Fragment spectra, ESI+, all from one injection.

{"spectrum": 1, "parent_mz": 561.1603, "collision_energy": 27.5, "MZ": [68.9978, 69.0707, 70.0659, 79.0548, 86.0968, 97.0654, 105.0337, 119.0494, 121.0652, 123.0078, 135.0441, 137.0233, 138.0551, 139.0025, 147.0439, 168.0055, 169.0133, 185.0081, 257.0440, 258.0482, 265.0706, 273.0392, 285.0396, 286.0451, 287.0520, 301.0341, 302.0418, 303.0496, 383.1139, 384.1153, 385.1261, 399.1072, 400.1108], "h": [4, 1, 1, 1, 1, 5, 1, 1, 1, 1, 5, 2, 3, 6, 4, 1, 4, 3, 2, 1, 5, 33, 2, 1, 2, 25, 9, 25, 2, 2, 17, 100, 3], "annotation": ["", "", "", "", "", "C6H9O+", "", "", "", "", "C8H7O2+", "", "", "", "C9H7O2+", "", "C7H5O5+", "", "", "", "C13H13O6+", "C14H9O6+", "", "", "", "C15H9O7+", "", "C15H11O7+", "", "", "", "C21H19O8+ loss of C6H10O5", ""]}
Interpretation: Tentative composition C27H29O13+.

{"spectrum": 2, "parent_mz": 560.4154, "collision_energy": 27.5, "MZ": [57.0708, 59.0500, 69.0707, 71.0863, 79.0549, 85.1018, 87.0447, 89.0603, 91.0546, 93.0705, 95.0498, 103.0548, 103.0758, 105.0703, 106.0737, 119.0859, 121.0650, 124.0394, 127.0158, 131.0858, 133.0859, 135.0799, 147.0811, 147.1015, 149.0959, 165.0913, 209.1172, 225.1272, 226.1312, 247.0728, 247.2038, 248.0768, 273.2197, 291.2310, 351.1354, 560.4167], "h": [20, 100, 4, 35, 7, 16, 8, 21, 16, 9, 7, 4, 77, 94, 19, 4, 27, 8, 24, 5, 9, 4, 8, 24, 4, 9, 6, 6, 4, 14, 15, 9, 4, 19, 5, 19], "annotation": ["C4H9+", "C3H7O+", "", "C5H11+", "C6H7+", "C6H13+", "C4H7O2+", "", "C7H7+", "C7H9+", "C6H7O+", "C8H7+", "C5H11O2+", "C8H9+", "", "C9H11+", "C8H9O+", "", "", "C10H11+", "", "C9H11O+", "C10H11O+", "C7H15O3+", "C10H13O+", "C10H13O2+", "C12H17O3+", "C16H17O+", "", "", "", "C9H14NO7+", "", "", "", "precursor"]}
Interpretation: [M+NH4]+ of C30H54O8; a weak lead is CCCCCCCCCc1ccc(OCCOCCOCCOCCOCCOCCOCCOC)cc1 or something close to it. Likely class: Phenol ethers.
Ranked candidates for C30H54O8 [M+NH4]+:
  0.40 CCCCCCCCCc1ccc(OCCOCCOCCOCCOCCOCCOCCOC)cc1
  0.60 other

{"spectrum": 3, "parent_mz": 560.3275, "collision_energy": 27.5, "MZ": [69.0663, 85.0289, 87.0446, 131.0703, 181.0495, 219.1220, 265.0706, 273.1490, 302.0419, 399.1070, 560.3320], "h": [1, 1, 100, 3, 2, 2, 1, 1, 1, 1, 1], "annotation": ["", "", "C4H7O2+", "", "", "", "", "", "", "", "precursor"]}
Interpretation: Tentative composition C24H50NO13+.

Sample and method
Study organism: Scutellaria barbata
Acquired on: Q Exactive
Title: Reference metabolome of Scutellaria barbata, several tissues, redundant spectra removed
